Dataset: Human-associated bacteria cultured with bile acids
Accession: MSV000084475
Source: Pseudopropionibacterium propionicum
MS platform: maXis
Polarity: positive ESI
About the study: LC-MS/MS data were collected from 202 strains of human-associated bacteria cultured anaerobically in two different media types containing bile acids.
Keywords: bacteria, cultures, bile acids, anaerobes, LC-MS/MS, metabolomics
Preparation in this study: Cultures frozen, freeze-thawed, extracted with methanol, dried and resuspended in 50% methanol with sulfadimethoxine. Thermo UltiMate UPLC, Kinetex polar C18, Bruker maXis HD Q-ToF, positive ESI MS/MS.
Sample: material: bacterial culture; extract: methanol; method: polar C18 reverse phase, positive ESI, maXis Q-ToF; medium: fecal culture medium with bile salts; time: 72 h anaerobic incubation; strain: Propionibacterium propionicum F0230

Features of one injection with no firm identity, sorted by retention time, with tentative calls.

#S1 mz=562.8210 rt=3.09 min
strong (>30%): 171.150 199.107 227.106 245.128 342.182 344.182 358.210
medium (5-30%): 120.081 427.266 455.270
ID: Low-mass fragments fit 171.150 C9H19N2O+, 120.081 C8H10N+. Often a marker: 120.081 (phenylalanine immonium); isomers are possible. No formula scored well. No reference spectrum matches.

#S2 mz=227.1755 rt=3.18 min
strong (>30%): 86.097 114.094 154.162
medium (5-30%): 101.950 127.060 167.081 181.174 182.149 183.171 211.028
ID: The ion is C12H23N2O2+. Some main peaks are unassigned, so the spectrum may be mixed.

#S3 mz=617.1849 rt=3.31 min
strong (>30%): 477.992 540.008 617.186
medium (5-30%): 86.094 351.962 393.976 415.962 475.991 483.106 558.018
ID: Tentative composition C28H34NaO14+. A better scan would help confirm this. Some main peaks are unassigned, so the spectrum may be mixed.
